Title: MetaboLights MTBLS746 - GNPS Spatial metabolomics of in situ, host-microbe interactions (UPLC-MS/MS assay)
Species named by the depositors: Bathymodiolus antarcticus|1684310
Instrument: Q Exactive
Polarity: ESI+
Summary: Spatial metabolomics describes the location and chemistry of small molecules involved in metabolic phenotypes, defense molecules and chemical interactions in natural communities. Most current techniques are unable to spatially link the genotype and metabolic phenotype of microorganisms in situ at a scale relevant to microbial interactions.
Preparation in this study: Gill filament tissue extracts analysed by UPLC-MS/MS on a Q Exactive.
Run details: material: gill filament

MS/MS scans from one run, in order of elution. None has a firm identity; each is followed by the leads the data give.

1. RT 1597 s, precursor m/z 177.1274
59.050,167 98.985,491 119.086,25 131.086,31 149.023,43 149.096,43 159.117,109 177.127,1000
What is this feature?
Composition C12H17O+; not identified further.

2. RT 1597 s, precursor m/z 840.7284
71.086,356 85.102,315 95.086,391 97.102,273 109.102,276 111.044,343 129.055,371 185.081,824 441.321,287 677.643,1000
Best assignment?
Composition C50H98NO8+; not identified further. Confidence 0.90.
Assigned peaks: 185.081 C9H13O4+; 129.055 C6H9O3+; 111.044 C6H7O2+; 109.102 C8H13+; 97.102 C7H13+; 95.086 C7H11+; 85.102 C6H13+; 71.086 C5H11+

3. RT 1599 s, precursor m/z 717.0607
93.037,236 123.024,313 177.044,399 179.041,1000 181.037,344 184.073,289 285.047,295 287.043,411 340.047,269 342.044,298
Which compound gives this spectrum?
Unknown.

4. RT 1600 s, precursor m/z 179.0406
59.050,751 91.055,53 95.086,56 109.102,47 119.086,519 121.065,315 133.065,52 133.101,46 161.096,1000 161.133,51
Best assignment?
Fragments with one fitting formula: 133.065 C9H9O+.

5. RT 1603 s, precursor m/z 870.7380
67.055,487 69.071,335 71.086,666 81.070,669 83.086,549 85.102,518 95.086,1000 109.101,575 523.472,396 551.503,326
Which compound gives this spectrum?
Fragments with one fitting formula: 109.101 C8H13+, 95.086 C7H11+, 85.102 C6H13+, 83.086 C6H11+, 81.070 C6H9+, 71.086 C5H11+.

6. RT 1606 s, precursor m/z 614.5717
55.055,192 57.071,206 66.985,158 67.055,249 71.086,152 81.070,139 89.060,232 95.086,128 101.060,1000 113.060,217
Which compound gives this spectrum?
Best ion formula, uncertain: C37H76NO5+. Confidence 0.69.
Assigned peaks: 113.060 C6H9O2+; 101.060 C5H9O2+; 95.086 C7H11+; 81.070 C6H9+; 71.086 C5H11+; 67.055 C5H7+; 57.071 C4H9+; 55.055 C4H7+

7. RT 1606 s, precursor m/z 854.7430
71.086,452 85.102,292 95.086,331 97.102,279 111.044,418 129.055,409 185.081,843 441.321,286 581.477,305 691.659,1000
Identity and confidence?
Composition C51H100NO8+; not identified further. Likely class: Glycerolipids. Confidence 0.95.
Assigned peaks: 441.321 C25H45O6+; 185.081 C9H13O4+; 129.055 C6H9O3+; 111.044 C6H7O2+; 97.102 C7H13+; 95.086 C7H11+; 85.102 C6H13+; 71.086 C5H11+

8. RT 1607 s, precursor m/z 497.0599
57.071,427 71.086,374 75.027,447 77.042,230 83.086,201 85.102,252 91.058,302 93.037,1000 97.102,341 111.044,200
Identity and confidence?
Fragments with one fitting formula: 111.044 C6H7O2+, 97.102 C7H13+, 85.102 C6H13+, 83.086 C6H11+, 71.086 C5H11+.

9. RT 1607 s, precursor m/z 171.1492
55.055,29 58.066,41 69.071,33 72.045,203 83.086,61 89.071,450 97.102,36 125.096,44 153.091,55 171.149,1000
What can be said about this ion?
Tentatively 3-Cyclohexyl-1,1-dimethylurea, CN(C)C(=O)NC1CCCCC1 or a related isomer (C9H18N2O, [M+H]+). Confidence 0.54.
Assigned peaks: 171.149 precursor; 125.096 C8H13O+; 97.102 C7H13+; 89.071 C3H9N2O+; 83.086 C6H11+; 72.045 C3H6NO+; 69.071 C5H9+; 58.066 C3H8N+; 55.055 C4H7+
Possible structures for C9H18N2O [M+H]+ (probability): 3-Cyclohexyl-1,1-dimethylurea, CN(C)C(=O)NC1CCCCC1: 31%; something else: 69%

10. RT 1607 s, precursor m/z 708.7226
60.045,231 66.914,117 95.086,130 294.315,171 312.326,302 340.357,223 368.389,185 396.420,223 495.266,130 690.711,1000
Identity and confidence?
Composition C46H94NO3+; not identified further.

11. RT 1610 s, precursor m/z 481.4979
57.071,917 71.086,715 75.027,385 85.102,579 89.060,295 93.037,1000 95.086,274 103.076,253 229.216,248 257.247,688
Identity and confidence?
Ion C32H65O2+, likely [M+H]+ of C32H64O2; structure open. Confidence 0.99.
Assigned peaks: 257.247 C16H33O2+; 229.216 C14H29O2+; 103.076 C5H11O2+; 95.086 C7H11+; 85.102 C6H13+; 71.086 C5H11+; 57.071 C4H9+

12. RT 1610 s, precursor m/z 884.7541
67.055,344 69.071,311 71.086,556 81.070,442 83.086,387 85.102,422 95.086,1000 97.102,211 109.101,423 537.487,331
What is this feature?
Fragments with one fitting formula: 109.101 C8H13+, 97.102 C7H13+, 95.086 C7H11+, 85.102 C6H13+, 83.086 C6H11+, 81.070 C6H9+, 71.086 C5H11+, 69.071 C5H9+.

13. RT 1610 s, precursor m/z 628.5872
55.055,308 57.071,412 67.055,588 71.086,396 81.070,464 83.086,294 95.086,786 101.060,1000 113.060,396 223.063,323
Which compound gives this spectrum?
Best ion formula, uncertain: C38H78NO5+. Confidence 0.70.
Assigned peaks: 113.060 C6H9O2+; 101.060 C5H9O2+; 95.086 C7H11+; 83.086 C6H11+; 81.070 C6H9+; 71.086 C5H11+; 67.055 C5H7+; 57.071 C4H9+; 55.055 C4H7+

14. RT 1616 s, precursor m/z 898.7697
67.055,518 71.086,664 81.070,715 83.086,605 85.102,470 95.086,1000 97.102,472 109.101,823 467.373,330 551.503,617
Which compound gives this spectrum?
Ion C53H104NO9+, likely [M+NH4]+ of C53H100O9; structure open. Confidence 0.83.
Assigned peaks: 109.101 C8H13+; 97.102 C7H13+; 95.086 C7H11+; 85.102 C6H13+; 83.086 C6H11+; 81.070 C6H9+; 71.086 C5H11+; 67.055 C5H7+

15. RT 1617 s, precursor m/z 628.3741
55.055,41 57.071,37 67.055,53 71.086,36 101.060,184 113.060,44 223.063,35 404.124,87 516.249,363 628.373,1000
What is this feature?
Composition C38H50N3O5+; not identified further.
